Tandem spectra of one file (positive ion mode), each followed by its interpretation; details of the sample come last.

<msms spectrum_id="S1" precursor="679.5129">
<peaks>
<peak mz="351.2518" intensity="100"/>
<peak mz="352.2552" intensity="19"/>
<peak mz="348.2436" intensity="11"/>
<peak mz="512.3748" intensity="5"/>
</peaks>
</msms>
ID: Probably MG 16:1, C19H36O4, as [2M+Na]+. Another ion of the same compound would help confirm this. Eluted at 8.7 min.

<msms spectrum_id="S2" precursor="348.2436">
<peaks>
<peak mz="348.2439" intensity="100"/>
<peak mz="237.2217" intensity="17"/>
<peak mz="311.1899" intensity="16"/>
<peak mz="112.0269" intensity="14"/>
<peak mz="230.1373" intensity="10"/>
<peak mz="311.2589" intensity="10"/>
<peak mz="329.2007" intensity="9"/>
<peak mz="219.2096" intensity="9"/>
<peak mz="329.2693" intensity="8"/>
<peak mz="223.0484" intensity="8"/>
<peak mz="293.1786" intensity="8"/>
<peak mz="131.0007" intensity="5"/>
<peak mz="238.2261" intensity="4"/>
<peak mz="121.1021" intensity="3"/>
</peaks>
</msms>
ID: By mass alone: 121.1021 C9H13+. Eluted at 8.8 min.

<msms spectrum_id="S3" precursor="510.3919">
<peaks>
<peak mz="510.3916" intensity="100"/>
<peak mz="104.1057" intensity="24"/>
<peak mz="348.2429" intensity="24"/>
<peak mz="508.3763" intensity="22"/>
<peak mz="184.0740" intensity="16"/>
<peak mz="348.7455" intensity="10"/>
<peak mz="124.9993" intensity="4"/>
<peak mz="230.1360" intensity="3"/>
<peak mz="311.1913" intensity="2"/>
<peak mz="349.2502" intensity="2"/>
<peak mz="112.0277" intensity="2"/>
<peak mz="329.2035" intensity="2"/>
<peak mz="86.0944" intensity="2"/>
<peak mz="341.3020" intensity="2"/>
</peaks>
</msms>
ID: The ion is C26H57NO6P+. Eluted at 8.8 min.

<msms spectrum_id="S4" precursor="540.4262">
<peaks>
<peak mz="540.4259" intensity="100" assignment="precursor"/>
<peak mz="340.3215" intensity="60" assignment="C21H42NO2+"/>
<peak mz="283.2646" intensity="32" assignment="C18H35O2+"/>
<peak mz="341.3260" intensity="14"/>
<peak mz="123.1164" intensity="14" assignment="C9H15+"/>
<peak mz="537.2469" intensity="7"/>
<peak mz="366.3381" intensity="5" assignment="C23H44NO2+ (C8H14O4 lost)"/>
<peak mz="284.2695" intensity="5"/>
<peak mz="538.2544" intensity="4"/>
<peak mz="300.2916" intensity="3" assignment="C18H38NO2+"/>
<peak mz="538.3862" intensity="3"/>
</peaks>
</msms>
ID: Likely formula C31H57NO6 ([M+H]+, ion C31H58NO6+). Class: Fatty Acyls. Eluted at 8.8 min.
Candidates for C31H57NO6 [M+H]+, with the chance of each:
- CCCCCCCCCCCCCCCC(=O)OCCN1C(C)(C)CC(OC(=O)CCC(=O)O)CC1(C)C (in silico): 23%
- none of these: 77%

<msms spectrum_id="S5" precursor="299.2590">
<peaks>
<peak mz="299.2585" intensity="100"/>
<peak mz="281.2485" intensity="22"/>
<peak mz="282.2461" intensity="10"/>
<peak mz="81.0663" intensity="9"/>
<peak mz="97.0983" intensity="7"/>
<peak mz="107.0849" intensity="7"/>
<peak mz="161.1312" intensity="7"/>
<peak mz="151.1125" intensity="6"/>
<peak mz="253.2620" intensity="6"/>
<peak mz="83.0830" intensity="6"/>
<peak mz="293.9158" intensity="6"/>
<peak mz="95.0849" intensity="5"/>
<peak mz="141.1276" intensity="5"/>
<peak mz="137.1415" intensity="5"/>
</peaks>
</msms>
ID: The ion is C18H35O3+. Eluted at 8.8 min.

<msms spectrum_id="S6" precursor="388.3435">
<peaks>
<peak mz="370.3321" intensity="100" assignment="C22H44NO3+ (H2O lost)"/>
<peak mz="388.3443" intensity="72" assignment="precursor"/>
<peak mz="310.3130" intensity="52"/>
<peak mz="371.3359" intensity="28"/>
<peak mz="292.2999" intensity="24" assignment="C20H38N+ (C2H8O4 lost)"/>
<peak mz="328.3253" intensity="19"/>
<peak mz="352.3237" intensity="14"/>
<peak mz="102.0540" intensity="12" assignment="C4H8NO2+"/>
<peak mz="293.2863" intensity="12"/>
<peak mz="311.3137" intensity="10"/>
<peak mz="298.3151" intensity="9"/>
<peak mz="334.3217" intensity="7"/>
<peak mz="217.2016" intensity="7"/>
<peak mz="90.0541" intensity="6" assignment="C3H8NO2+"/>
</peaks>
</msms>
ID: Likely formula C22H45NO4 ([M+H]+, ion C22H46NO4+). A better scan would help confirm this. Eluted at 8.9 min.

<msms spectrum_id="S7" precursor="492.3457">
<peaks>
<peak mz="492.3445" intensity="100" assignment="precursor"/>
<peak mz="320.3330" intensity="34" assignment="C22H42N+ (C3H9O6P lost)"/>
<peak mz="338.3439" intensity="11" assignment="C22H44NO+ (C3H7O5P lost)"/>
<peak mz="341.3057" intensity="10" assignment="C21H41O3+ (C4H10NO3P lost)"/>
<peak mz="155.0094" intensity="9" assignment="C3H8O5P+"/>
<peak mz="489.3541" intensity="7"/>
<peak mz="363.2911" intensity="7" assignment="C23H39O3+ (C2H12NO3P lost)"/>
<peak mz="473.3678" intensity="6"/>
<peak mz="321.3332" intensity="5"/>
<peak mz="490.3369" intensity="4"/>
<peak mz="490.3637" intensity="4"/>
<peak mz="183.0427" intensity="4"/>
<peak mz="355.3181" intensity="4" assignment="C22H43O3+ (C3H8NO3P lost)"/>
<peak mz="476.3557" intensity="4"/>
</peaks>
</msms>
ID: Probably LPE O-20:2, C25H50NO6P, as [M+H]+. Eluted at 8.9 min.

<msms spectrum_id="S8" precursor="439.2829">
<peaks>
<peak mz="313.2749" intensity="100" assignment="C19H37O3+ (C2H7O4P lost)"/>
<peak mz="183.0417" intensity="61" assignment="C5H12O5P+"/>
<peak mz="421.2731" intensity="40" assignment="C21H42O6P+ (H2O lost)"/>
<peak mz="314.2807" intensity="17"/>
<peak mz="155.0090" intensity="13"/>
<peak mz="201.0527" intensity="13" assignment="C5H14O6P+"/>
<peak mz="98.9839" intensity="13" assignment="H4O4P+"/>
<peak mz="85.0268" intensity="10"/>
<peak mz="184.0449" intensity="7"/>
<peak mz="381.2957" intensity="7"/>
<peak mz="421.3464" intensity="5"/>
<peak mz="437.3268" intensity="5"/>
<peak mz="419.3194" intensity="4"/>
</peaks>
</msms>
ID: [M+H]+ of C21H43O7P; a weak lead is CCCCCCCCCCCCCCCC(=O)OCC(O)COP(=O)(O)OCC or something close to it. Class: Glycerophospholipids. Eluted at 8.9 min.
Candidates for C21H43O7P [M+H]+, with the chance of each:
- CCCCCCCCCCCCCCCC(=O)OCC(O)COP(=O)(O)OCC: 61%
- CCCCCCCCCCCCCCCC(=O)OCC(O)COP(=O)(OC)OC: 7%
- none of these: 32%

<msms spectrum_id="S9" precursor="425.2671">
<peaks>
<peak mz="425.2675" intensity="100" assignment="precursor"/>
<peak mz="85.0271" intensity="18" assignment="C2H6NaO2+"/>
<peak mz="369.3013" intensity="7"/>
<peak mz="144.1034" intensity="2"/>
<peak mz="423.2851" intensity="2"/>
<peak mz="98.9838" intensity="1"/>
<peak mz="370.3030" intensity="1"/>
<peak mz="183.0441" intensity="1" assignment="C12H7O2+"/>
<peak mz="267.2673" intensity="1" assignment="C18H35O+ (C7H3NaO3 lost)"/>
<peak mz="86.0306" intensity="1"/>
</peaks>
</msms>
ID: Tentative composition C25H38NaO4+. Another ion of the same compound would help confirm this. Eluted at 8.9 min.

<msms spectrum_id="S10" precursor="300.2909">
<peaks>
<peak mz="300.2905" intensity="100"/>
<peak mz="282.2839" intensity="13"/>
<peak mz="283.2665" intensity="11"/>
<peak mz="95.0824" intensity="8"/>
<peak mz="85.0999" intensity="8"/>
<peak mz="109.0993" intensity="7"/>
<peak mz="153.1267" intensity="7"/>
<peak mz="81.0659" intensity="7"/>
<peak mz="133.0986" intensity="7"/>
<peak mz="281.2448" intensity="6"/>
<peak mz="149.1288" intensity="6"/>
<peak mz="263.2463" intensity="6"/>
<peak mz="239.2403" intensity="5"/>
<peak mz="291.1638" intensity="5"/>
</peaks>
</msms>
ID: The ion is C18H38NO2+. Eluted at 8.9 min.

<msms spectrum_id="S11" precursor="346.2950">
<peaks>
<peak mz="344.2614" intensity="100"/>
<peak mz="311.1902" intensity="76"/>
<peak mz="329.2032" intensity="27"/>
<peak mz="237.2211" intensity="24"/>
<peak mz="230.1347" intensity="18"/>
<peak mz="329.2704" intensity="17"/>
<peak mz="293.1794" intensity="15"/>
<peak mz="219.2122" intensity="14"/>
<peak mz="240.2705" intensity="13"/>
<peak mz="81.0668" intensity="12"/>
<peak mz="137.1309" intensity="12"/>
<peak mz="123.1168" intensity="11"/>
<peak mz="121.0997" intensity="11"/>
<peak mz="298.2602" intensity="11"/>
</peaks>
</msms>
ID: The ion is C19H40NO4+. A better scan would help confirm this. Much of the strong signal is not assigned to this ion. Eluted at 9.0 min.

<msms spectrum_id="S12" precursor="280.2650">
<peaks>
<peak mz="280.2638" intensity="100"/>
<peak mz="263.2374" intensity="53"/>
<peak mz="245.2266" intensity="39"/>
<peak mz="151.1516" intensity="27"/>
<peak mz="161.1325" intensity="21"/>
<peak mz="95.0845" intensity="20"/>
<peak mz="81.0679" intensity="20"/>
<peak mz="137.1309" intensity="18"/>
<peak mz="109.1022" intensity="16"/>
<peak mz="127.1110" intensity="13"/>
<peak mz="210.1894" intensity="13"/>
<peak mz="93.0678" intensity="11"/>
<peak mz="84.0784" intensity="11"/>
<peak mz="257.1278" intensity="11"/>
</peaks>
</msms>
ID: A weak lead: FA 18:2 amide, C18H33NO, [M+H]+. Eluted at 9.0 min.

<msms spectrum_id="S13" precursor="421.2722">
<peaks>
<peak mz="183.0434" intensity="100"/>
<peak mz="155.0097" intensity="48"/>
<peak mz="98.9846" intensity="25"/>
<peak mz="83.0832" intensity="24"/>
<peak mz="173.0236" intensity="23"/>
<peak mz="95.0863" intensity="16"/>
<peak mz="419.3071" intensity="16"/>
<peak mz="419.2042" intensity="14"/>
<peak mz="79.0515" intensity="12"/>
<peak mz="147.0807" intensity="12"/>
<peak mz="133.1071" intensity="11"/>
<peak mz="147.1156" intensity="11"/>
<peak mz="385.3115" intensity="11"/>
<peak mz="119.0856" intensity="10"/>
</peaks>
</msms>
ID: Tentative composition C21H42O6P+. Eluted at 9.0 min.

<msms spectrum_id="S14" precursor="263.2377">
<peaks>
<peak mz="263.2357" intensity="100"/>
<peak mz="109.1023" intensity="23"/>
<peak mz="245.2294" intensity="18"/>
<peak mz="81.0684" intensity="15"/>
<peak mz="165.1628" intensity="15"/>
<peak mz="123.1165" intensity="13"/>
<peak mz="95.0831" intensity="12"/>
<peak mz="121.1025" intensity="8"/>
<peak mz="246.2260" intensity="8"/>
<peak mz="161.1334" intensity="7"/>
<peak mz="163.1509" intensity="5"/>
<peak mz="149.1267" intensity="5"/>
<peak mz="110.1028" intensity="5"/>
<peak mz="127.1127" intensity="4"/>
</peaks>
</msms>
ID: The ion is C18H31O+. A better scan would help confirm this. Eluted at 9.0 min.

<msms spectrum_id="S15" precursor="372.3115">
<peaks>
<peak mz="263.2377" intensity="100" assignment="C18H31O+ (C3H11NO3 lost)"/>
<peak mz="337.2739" intensity="50" assignment="C21H37O3+ (H2O + NH3 lost)"/>
<peak mz="245.2260" intensity="43" assignment="C18H29+ (C3H13NO4 lost)"/>
<peak mz="264.2386" intensity="25"/>
<peak mz="337.2052" intensity="25"/>
<peak mz="81.0683" intensity="21"/>
<peak mz="95.0845" intensity="15" assignment="C7H11+"/>
<peak mz="123.1155" intensity="12"/>
<peak mz="338.2774" intensity="12"/>
<peak mz="147.1176" intensity="12" assignment="C11H15+"/>
<peak mz="355.2865" intensity="12" assignment="C21H39O4+ (NH3 lost)"/>
<peak mz="109.1011" intensity="11" assignment="C8H13+"/>
<peak mz="131.0013" intensity="10"/>
<peak mz="149.0117" intensity="10"/>
</peaks>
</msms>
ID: Likely formula C21H38O4 ([M+NH4]+, ion C21H42NO4+). Eluted at 9.0 min.

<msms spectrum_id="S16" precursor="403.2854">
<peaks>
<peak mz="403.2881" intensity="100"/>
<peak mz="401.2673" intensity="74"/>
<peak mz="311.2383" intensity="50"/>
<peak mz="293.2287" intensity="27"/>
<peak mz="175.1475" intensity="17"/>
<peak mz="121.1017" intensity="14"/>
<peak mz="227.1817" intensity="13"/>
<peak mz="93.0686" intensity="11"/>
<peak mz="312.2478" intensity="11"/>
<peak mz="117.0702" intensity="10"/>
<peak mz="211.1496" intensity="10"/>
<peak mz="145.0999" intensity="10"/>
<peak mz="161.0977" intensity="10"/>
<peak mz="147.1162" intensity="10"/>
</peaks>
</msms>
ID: By mass alone: 147.1162 C11H15+, 121.1017 C9H13+, 117.0702 C9H9+. Eluted at 9.1 min.

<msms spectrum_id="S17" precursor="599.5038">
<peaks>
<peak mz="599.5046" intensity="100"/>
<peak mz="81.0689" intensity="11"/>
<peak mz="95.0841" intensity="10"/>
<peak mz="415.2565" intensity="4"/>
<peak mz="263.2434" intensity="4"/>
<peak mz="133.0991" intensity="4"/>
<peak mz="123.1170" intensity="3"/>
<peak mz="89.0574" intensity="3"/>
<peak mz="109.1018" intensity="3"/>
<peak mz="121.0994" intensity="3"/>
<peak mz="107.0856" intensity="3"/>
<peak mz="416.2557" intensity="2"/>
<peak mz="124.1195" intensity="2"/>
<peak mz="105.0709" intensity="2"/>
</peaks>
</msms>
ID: Tentative composition C39H67O4+. Eluted at 9.1 min.

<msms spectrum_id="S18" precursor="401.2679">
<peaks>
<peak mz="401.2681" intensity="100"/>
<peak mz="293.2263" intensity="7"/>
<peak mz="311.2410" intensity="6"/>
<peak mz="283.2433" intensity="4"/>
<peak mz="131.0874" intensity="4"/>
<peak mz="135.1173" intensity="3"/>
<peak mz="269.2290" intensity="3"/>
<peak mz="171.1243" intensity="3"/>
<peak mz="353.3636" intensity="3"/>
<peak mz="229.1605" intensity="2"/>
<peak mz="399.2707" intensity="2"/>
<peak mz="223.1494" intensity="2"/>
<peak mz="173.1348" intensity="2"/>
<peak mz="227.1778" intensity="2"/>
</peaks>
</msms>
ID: Tentative composition C25H37O4+. A better scan would help confirm this. Eluted at 9.1 min.

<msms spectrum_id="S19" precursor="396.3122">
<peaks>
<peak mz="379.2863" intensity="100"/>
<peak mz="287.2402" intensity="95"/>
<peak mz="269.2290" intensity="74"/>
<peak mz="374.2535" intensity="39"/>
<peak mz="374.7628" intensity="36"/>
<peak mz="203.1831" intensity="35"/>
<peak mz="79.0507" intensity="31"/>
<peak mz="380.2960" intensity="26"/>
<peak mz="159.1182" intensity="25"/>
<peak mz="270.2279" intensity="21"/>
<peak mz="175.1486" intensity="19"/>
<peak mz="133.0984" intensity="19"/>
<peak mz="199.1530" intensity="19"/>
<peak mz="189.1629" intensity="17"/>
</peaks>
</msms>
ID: Tentative composition C23H42NO4+. A better scan would help confirm this. Much of the strong signal is not assigned to this ion. Eluted at 9.1 min.

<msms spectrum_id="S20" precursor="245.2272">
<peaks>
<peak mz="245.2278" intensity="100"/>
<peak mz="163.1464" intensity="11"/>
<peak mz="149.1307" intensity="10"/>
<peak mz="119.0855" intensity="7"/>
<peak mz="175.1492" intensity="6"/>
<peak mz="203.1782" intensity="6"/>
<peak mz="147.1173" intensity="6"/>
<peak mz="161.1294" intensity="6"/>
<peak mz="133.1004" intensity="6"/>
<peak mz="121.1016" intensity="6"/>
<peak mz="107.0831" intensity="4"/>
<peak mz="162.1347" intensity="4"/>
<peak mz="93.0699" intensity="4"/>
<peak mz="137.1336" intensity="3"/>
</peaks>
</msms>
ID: Tentative composition C18H29+. A better scan would help confirm this. Eluted at 9.2 min.

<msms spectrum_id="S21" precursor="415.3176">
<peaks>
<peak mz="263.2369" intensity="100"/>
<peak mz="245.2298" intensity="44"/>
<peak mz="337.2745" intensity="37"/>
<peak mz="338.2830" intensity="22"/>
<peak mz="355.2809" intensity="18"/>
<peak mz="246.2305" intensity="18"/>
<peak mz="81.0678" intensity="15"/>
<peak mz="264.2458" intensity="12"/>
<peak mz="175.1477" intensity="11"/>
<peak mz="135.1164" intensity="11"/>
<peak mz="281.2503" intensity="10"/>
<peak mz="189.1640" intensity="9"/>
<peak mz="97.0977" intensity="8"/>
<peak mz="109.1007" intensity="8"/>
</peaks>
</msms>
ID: By mass alone: 135.1164 C10H15+, 109.1007 C8H13+. Eluted at 9.2 min.

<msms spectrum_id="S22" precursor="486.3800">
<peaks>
<peak mz="132.1015" intensity="100" assignment="C6H14NO2+"/>
<peak mz="86.0956" intensity="16" assignment="C5H12N+"/>
</peaks>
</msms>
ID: Tentative composition C27H52NO6+. A better scan would help confirm this. Eluted at 9.2 min.

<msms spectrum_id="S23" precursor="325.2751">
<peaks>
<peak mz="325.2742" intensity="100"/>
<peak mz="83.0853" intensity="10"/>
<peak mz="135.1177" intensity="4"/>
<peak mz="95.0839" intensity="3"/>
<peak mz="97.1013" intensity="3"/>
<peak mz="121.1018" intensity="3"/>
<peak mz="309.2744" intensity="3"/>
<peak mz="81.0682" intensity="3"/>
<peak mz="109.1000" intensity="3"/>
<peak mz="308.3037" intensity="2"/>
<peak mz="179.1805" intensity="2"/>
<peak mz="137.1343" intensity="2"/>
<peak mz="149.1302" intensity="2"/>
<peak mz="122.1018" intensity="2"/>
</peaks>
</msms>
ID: The ion is C20H37O3+. Eluted at 9.2 min.

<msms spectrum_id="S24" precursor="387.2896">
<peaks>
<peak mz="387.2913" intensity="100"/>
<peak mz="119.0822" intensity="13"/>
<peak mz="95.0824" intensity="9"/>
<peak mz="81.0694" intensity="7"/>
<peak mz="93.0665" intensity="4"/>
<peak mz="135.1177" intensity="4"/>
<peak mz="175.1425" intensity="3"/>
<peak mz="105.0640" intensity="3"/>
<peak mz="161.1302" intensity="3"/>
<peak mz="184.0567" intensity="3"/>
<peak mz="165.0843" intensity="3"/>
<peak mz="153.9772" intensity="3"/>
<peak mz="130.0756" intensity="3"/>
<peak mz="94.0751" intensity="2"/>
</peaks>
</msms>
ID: Tentative composition C25H39O3+. Eluted at 9.2 min.

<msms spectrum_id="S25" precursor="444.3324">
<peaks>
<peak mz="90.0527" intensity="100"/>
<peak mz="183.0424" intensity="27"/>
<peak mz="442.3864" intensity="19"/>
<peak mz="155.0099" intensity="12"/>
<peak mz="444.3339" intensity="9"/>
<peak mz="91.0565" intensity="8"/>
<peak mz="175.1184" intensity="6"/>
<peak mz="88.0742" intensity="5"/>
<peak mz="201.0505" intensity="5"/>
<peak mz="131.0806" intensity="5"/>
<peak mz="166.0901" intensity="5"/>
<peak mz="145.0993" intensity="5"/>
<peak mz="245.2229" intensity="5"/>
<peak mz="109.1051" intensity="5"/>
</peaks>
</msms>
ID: Tentative composition C24H46NO6+. A better scan would help confirm this. Eluted at 9.2 min.

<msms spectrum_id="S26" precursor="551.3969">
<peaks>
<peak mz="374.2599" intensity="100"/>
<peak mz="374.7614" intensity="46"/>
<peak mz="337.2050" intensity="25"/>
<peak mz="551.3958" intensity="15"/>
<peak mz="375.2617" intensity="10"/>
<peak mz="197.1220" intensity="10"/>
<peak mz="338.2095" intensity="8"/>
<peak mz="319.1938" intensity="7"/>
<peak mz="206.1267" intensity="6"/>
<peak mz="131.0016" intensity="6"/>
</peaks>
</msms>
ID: Tentative composition C31H56N2O4P+. Another ion of the same compound would help confirm this. Eluted at 9.3 min.

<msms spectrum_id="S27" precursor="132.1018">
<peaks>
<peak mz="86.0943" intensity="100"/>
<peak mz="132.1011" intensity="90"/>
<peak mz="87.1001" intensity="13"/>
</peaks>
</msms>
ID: The ion is C6H14NO2+. Eluted at 9.3 min.

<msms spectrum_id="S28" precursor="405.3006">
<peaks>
<peak mz="405.3008" intensity="100" assignment="precursor"/>
<peak mz="313.2529" intensity="46" assignment="C22H33O+ (C3H8O3 lost)"/>
<peak mz="133.1014" intensity="19" assignment="C10H13+"/>
<peak mz="403.2849" intensity="17"/>
<peak mz="131.0850" intensity="15" assignment="C10H11+"/>
<peak mz="161.1331" intensity="12" assignment="C12H17+"/>
<peak mz="145.1032" intensity="11"/>
<peak mz="295.2435" intensity="11" assignment="C22H31+ (C3H10O4 lost)"/>
<peak mz="109.1002" intensity="10" assignment="C8H13+"/>
<peak mz="175.1493" intensity="9" assignment="C13H19+"/>
<peak mz="93.0678" intensity="9"/>
<peak mz="147.1159" intensity="8" assignment="C11H15+"/>
<peak mz="119.0881" intensity="8"/>
<peak mz="314.2572" intensity="8"/>
</peaks>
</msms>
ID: Probably MG 22:5, C25H40O4, as [M+H]+. Eluted at 9.4 min.

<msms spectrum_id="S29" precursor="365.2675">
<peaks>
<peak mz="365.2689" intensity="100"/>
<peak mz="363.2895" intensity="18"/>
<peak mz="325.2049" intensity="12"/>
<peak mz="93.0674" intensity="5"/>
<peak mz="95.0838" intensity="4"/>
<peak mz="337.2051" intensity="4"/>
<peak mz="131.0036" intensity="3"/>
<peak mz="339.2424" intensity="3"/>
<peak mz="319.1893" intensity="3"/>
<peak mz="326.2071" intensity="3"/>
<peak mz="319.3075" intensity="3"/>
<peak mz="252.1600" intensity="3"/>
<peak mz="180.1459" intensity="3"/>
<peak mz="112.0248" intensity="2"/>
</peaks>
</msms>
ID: The ion is C20H38NaO4+. Another ion of the same compound would help confirm this. Eluted at 9.4 min.

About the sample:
Species: Mus musculus
Acquired on: maXis
Preparation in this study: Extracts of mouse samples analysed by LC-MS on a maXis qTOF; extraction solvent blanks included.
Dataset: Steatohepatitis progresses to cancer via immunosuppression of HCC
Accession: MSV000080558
